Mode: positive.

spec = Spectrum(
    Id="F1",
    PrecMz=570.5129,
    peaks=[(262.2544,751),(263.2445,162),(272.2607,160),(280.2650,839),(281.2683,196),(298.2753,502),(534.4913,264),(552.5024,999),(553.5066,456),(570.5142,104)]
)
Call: Neutral losses: H2O to 552.5024, 2 H2O to 534.4913. Peaks explained: 552.5024 C34H66NO4+, 280.2650 C18H34NO+, 262.2544 C18H32N+. Likely formula C34H67NO5 ([M+H]+, ion C34H68NO5+). Eluted at 621 s.

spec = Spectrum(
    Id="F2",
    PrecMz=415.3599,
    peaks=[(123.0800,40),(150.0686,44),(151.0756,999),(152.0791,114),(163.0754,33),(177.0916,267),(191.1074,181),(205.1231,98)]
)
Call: Best ion formula, uncertain: C28H47O2+. Likely class: Prenol lipids. Eluted at 622 s.
Structure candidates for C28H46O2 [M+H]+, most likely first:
CC(C)=CCCC(C)CCCC(C)CCCC1(C)CCc2cc(O)c(C)c(C)c2O1 0.28
CC(C)=CCCC(C)CCCC(C)CCCC1(C)CCc2c(C)c(O)cc(C)c2O1 0.13
something else 0.59

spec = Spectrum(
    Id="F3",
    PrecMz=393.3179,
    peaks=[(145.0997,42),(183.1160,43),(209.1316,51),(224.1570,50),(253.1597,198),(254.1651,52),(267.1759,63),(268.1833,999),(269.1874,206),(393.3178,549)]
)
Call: Candidate ion formulas, none certain: C28H41O+ (74% of fragment height). Eluted at 625 s.

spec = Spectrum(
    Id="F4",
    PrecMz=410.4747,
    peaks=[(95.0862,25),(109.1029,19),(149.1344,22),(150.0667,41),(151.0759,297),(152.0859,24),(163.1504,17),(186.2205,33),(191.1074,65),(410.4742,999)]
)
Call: Best ion formula, uncertain: C28H60N+. This scan alone may not settle the call. Eluted at 631 s.

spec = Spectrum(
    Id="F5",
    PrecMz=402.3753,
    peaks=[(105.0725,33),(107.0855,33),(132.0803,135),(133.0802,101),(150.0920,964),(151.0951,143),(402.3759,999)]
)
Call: Likely formula C27H47NO ([M+H]+, ion C27H48NO+). This scan alone may not settle the call. Eluted at 632 s.
Structure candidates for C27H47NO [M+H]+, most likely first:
N-octadecyl-3-phenylpropanamide, CCCCCCCCCCCCCCCCCCNC(=O)CCc1ccccc1 0.11
CCCCCCCCCCCCCCCCCCNC(=O)c1ccc(CC)cc1 (in silico) 0.07
something else 0.82

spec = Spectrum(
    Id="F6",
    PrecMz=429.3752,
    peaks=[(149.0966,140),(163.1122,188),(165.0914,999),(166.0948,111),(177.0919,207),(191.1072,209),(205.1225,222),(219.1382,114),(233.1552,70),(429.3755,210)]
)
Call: Ion formula C29H49O2+; adduct and structure open. Likely class: Prenol lipids. This scan alone may not settle the call. Eluted at 633 s.
Structure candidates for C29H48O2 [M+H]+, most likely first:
C=C(C)CCCC(C)CCCC(C)CCCC1(C)CCc2c(C)c(O)c(C)c(C)c2O1 0.30
C=C(C)C(CCC(C)CCCC(C)C)CCC1(C)CCc2c(C)c(O)c(C)c(C)c2O1 0.03
something else 0.67

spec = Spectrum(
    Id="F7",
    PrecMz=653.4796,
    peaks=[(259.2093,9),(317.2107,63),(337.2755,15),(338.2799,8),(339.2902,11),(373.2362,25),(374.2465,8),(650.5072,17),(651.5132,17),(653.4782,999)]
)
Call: Best ion formula, uncertain: C41H65O6+. This scan alone may not settle the call. Eluted at 634 s.

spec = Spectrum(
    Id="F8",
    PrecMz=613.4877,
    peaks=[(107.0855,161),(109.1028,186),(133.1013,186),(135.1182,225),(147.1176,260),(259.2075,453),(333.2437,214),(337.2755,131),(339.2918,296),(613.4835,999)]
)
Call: Fragments: 339.2918 C21H39O3+, 259.2075 C18H27O+, 147.1176 C11H15+, 135.1182 C10H15+. Best ion formula, uncertain: C39H65O5+. Eluted at 634 s.

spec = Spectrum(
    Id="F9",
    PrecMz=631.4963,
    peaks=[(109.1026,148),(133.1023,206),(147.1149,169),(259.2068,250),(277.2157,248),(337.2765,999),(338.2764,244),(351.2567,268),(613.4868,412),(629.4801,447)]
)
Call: Neutral losses: H2O to 613.4868. Best ion formula, uncertain: C39H67O6+. Eluted at 635 s.

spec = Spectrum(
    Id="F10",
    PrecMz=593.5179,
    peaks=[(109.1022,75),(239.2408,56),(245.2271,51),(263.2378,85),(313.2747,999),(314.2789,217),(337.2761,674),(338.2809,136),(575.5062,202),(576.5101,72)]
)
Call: Neutral losses: H2O to 575.5062. Best ion formula, uncertain: C37H69O5+. Eluted at 638 s.

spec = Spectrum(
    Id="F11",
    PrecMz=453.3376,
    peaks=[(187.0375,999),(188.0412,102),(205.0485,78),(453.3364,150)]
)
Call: Best ion formula, uncertain: C28H46NaO3+. This ion alone may not settle the call. Eluted at 641 s.

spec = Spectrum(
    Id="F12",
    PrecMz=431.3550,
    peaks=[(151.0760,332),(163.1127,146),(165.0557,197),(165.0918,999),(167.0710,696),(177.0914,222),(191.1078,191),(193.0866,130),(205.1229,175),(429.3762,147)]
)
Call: Best ion formula, uncertain: C28H47O3+. This scan alone may not settle the call. Eluted at 642 s.
Structure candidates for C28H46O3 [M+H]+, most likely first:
CC1=C(C)C2=C(CCC(C)(CCCC(C)CCCC(C)CCCC(C)C)O2)C(=O)C1=O 0.07
CC(=CCC1=C(O)C(C)=C(C)C(=O)C1=O)CCCC(C)CCCC(C)CCCC(C)C 0.04
Cc1c(O)cc2c(c1C)OC(C)(CCCC(C)CCCC(C)CCCC(C)C)CC2=O 0.03
something else 0.86

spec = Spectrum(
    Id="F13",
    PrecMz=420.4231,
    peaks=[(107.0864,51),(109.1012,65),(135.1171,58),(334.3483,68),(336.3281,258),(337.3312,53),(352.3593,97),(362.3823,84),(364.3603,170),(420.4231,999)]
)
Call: Neutral losses: C4H8 to 364.3603, C5H8 to 352.3593. Candidate ion formulas, none certain: C28H54NO+ (100% of fragment height). If right, neutral C28H53NO, [M+H]+. If C28H54NO+: main product ions: 364.3603 C24H46NO+, 362.3823 C25H48N+, 352.3593 C23H46NO+, 336.3281 C22H42NO+. Eluted at 642 s.

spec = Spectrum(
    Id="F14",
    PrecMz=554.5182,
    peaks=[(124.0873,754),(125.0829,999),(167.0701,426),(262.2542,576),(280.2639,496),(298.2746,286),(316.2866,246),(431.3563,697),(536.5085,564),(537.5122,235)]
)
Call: Neutral losses: H2O to 536.5085. Tentatively the lipid Cer 34:1;O3 (C34H67NO4, [M+H]+). Eluted at 642 s.

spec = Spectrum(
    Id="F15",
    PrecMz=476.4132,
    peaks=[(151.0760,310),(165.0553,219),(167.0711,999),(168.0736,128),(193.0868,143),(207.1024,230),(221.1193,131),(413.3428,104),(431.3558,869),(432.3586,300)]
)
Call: Neutral losses: C2H7N to 431.3558. Candidate ion formulas, none certain: C27H58NO3S+ (93% of fragment height); C30H54NO3+ (92% of fragment height). If right, neutral C27H57NO3S, [M+H]+. Eluted at 644 s.

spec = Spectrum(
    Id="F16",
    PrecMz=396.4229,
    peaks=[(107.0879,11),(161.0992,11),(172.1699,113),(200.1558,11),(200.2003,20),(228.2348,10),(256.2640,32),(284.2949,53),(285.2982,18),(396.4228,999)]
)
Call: Tentatively N-octyloctadecanamide, CCCCCCCCCCCCCCCCCC(=O)NCCCCCCCC or a related isomer (C26H53NO, [M+H]+). This scan alone may not settle the call. Eluted at 652 s.
Structure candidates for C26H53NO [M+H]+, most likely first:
N-octyloctadecanamide, CCCCCCCCCCCCCCCCCC(=O)NCCCCCCCC 0.30
N-octadecyloctanamide, CCCCCCCCCCCCCCCCCCNC(=O)CCCCCCC 0.18
16-methyl-N-octylheptadecanamide, CCCCCCCCNC(=O)CCCCCCCCCCCCCCC(C)C 0.07
something else 0.45

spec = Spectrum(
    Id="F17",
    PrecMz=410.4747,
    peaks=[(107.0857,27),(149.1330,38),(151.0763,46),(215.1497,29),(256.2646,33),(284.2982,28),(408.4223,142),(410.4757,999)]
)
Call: Best ion formula, uncertain: C28H60N+. This scan alone may not settle the call. Eluted at 659 s.

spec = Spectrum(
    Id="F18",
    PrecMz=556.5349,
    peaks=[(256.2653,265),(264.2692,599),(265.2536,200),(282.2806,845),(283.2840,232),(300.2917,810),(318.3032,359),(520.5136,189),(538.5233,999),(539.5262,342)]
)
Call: Neutral losses: H2O to 538.5233, 2 H2O to 520.5136. Probably Cer 34:0;O3, C34H69NO4, as [M+H]+. Eluted at 659 s.

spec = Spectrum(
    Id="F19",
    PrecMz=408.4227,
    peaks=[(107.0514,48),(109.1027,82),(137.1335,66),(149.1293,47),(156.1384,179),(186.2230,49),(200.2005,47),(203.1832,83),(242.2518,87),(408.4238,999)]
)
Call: Ion formula C27H54NO+; adduct and structure open. This scan alone may not settle the call. Eluted at 662 s.
Structure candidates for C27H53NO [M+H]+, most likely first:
N-pentyldocos-11-enamide, CCCCCCCCCCC=CCCCCCCCCCC(=O)NCCCCC 0.27
something else 0.73

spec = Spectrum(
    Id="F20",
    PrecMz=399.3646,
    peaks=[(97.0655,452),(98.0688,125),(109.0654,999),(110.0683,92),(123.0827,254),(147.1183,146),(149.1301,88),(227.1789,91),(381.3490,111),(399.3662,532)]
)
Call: Peaks explained: 109.0654 C7H9O+, 97.0655 C6H9O+. Likely formula C28H46O ([M+H]+, ion C28H47O+). Likely class: Steroids and steroid derivatives. Eluted at 663 s.
Structure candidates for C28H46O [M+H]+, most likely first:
campest-4-en-3-one, CC(C)C(C)CCC(C)C1CCC2C3CCC4=CC(=O)CCC4(C)C3CCC12C 0.30
CCC(C)CCCC(C)C1CCC2C3CCC4=CC(=O)CCC4(C)C3CCC12C 0.07
CCC(CCCC1CCC2C3CCC4=CC(=O)CCC4(C)C3CCC12C)C(C)C 0.04
CC(C)CCCC(C)C1CCC2C3C(C)CC4=CC(=O)CCC4(C)C3CCC12C 0.03
something else 0.56

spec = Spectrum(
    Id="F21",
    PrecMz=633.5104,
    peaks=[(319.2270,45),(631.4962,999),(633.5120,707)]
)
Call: Best ion formula, uncertain: C37H70NaO6+. Eluted at 665 s.

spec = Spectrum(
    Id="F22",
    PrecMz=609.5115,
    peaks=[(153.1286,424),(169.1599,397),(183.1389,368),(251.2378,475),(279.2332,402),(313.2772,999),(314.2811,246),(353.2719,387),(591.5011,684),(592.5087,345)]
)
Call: Neutral losses: H2O to 591.5011. Best ion formula, uncertain: C37H69O6+. Eluted at 667 s.

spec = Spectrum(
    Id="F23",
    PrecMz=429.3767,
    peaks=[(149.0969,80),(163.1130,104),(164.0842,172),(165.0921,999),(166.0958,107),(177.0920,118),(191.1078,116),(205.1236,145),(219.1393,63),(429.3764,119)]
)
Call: Assigned ions: 205.1236 C13H17O2+, 177.0920 C11H13O2+, 165.0921 C10H13O2+. Likely formula C29H48O2 ([M+H]+, ion C29H49O2+). Likely class: Prenol lipids. Eluted at 668 s.
Structure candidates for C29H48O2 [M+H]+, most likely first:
C=C(C)CCCC(C)CCCC(C)CCCC1(C)CCc2c(C)c(O)c(C)c(C)c2O1 0.30
C=C(C)C(CCC(C)CCCC(C)C)CCC1(C)CCc2c(C)c(O)c(C)c(C)c2O1 0.03
something else 0.67

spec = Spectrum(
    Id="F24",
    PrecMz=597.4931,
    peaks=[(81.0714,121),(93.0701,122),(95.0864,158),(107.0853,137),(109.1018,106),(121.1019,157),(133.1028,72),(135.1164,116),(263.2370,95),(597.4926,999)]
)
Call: Peaks explained: 121.1019 C9H13+, 107.0853 C8H11+, 95.0864 C7H11+, 93.0701 C7H9+. Best ion formula, uncertain: C39H65O4+. Eluted at 673 s.

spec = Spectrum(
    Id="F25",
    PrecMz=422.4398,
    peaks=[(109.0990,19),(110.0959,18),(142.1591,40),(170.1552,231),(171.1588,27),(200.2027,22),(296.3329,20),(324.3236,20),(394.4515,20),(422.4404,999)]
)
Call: Low-mass fragments fit 142.1591 C9H20N+. Candidate ion formulas, none certain: C28H56NO+ (64% of fragment height). Eluted at 683 s.

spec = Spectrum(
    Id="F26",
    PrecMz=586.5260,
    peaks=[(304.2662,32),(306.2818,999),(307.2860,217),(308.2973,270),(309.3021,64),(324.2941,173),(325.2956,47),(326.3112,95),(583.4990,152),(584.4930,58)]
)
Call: Fragments: 308.2973 C20H38NO+, 306.2818 C20H36NO+. Likely formula C38H67NO3 ([M+H]+, ion C38H68NO3+). Likely class: Fatty Acyls. Eluted at 685 s.
Structure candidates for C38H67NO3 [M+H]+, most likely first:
CCCCCC=CCC=CCCCCCCCC(=O)NCCOC(=O)CCCCCCCC=CCC=CCCCCC (in silico) 0.18
CCCCCC=CCC=CCCCCCCCC(=O)N(CCO)C(=O)CCCCCCCC=CCC=CCCCCC 0.04
something else 0.78

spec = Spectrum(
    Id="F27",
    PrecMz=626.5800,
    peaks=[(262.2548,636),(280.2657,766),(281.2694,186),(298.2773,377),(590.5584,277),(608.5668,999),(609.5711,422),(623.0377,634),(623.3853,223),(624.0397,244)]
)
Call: Neutral losses: H2O to 608.5668, 2 H2O to 590.5584. Peaks explained: 608.5668 C38H74NO4+, 280.2657 C18H34NO+, 262.2548 C18H32N+. Tentatively the lipid Cer 38:1;O4 (C38H75NO5, [M+H]+). Eluted at 687 s.

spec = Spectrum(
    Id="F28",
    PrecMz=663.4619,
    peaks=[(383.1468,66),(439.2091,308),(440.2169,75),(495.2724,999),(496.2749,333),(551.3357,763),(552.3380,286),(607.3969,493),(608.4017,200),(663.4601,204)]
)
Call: Neutral losses: C4H8 to 607.3969. Likely Tris(2,4-di-tert-butylphenyl)phosphate, CC(C)(C)c1ccc(OP(=O)(Oc2ccc(C(C)(C)C)cc2C(C)(C)C)Oc2ccc(C(C)(C)C)cc2C(C)(C)C)c(C(C)(C)C)c1 (C42H63O4P, [M+H]+). Much of the strong signal is not assigned to this ion. Eluted at 711 s.

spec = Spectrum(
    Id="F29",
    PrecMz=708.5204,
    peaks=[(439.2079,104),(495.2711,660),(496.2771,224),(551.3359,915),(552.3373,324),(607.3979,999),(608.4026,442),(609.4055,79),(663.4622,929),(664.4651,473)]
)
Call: Neutral losses: C2H7N to 663.4622. Candidate ion formulas, none certain: C37H75NO9P+ (100% of fragment height). Eluted at 711 s.

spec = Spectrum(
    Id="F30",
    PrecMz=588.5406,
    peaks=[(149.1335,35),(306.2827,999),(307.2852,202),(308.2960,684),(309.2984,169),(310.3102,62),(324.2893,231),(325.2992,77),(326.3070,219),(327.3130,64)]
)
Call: Fragments: 308.2960 C20H38NO+, 306.2827 C20H36NO+. Likely formula C38H69NO3 ([M+H]+, ion C38H70NO3+). Likely class: Fatty Acyls. Eluted at 716 s.
Structure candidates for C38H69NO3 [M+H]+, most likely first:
CCCCCC=CCC=CCCCCCCCC(=O)NCCOC(=O)CCCCCCCC=CCCCCCCCC (in silico) 0.19
something else 0.81

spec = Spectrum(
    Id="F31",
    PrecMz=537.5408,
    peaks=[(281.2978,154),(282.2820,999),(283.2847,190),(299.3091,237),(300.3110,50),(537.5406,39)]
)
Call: Fragment formulas: 299.3091 C18H39N2O+, 282.2820 C18H36NO+, 281.2978 C18H37N2+. Tentatively N-[2-(hexadecanoylamino)ethyl]hexadecanamide, CCCCCCCCCCCCCCCC(=O)NCCNC(=O)CCCCCCCCCCCCCCC or a related isomer (C34H68N2O2, [M+H]+). Likely class: Fatty Acyls. Eluted at 717 s.
Structure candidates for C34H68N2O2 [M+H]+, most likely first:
N-[2-(hexadecanoylamino)ethyl]hexadecanamide, CCCCCCCCCCCCCCCC(=O)NCCNC(=O)CCCCCCCCCCCCCCC 0.68
something else 0.32

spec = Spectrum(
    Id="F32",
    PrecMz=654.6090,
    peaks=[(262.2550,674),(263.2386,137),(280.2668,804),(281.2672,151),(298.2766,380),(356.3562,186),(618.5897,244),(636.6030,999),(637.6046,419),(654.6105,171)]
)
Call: Neutral losses: H2O to 636.6030, 2 H2O to 618.5897. Ion formula C40H80NO5+; adduct and structure open. Likely class: Sphingolipids. Eluted at 732 s.

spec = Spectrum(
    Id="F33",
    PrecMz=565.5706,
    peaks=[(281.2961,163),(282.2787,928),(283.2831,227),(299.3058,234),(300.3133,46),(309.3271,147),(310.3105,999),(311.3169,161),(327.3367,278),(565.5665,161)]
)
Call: Tentatively N-[2-(hexadecanoylamino)ethyl]octadecanamide, CCCCCCCCCCCCCCCCCC(=O)NCCNC(=O)CCCCCCCCCCCCCCC or a related isomer (C36H72N2O2, [M+H]+). Eluted at 785 s.
Structure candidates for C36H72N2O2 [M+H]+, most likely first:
N-[2-(hexadecanoylamino)ethyl]octadecanamide, CCCCCCCCCCCCCCCCCC(=O)NCCNC(=O)CCCCCCCCCCCCCCC 0.64
something else 0.36

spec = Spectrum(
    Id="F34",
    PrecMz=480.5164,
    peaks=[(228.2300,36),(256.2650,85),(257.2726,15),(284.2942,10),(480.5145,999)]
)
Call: Peaks explained: 284.2942 C18H38NO+, 256.2650 C16H34NO+, 228.2300 C14H30NO+. Likely formula C32H65NO ([M+H]+, ion C32H66NO+). Eluted at 786 s.
Structure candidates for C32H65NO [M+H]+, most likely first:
N-octadecyltetradecanamide, CCCCCCCCCCCCCCCCCCNC(=O)CCCCCCCCCCCCC 0.28
N-hexadecylhexadecanamide, CCCCCCCCCCCCCCCCNC(=O)CCCCCCCCCCCCCCC 0.24
N-tetradecyloctadecanamide, CCCCCCCCCCCCCCCCCC(=O)NCCCCCCCCCCCCCC 0.07
something else 0.41

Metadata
Source given for the study: food metagenome
Instrument: maXis
Sample: method: C18 reverse phase, positive ESI, maXis Impact HD; material: food
Project: GFOP - Food - Plate1-26;28
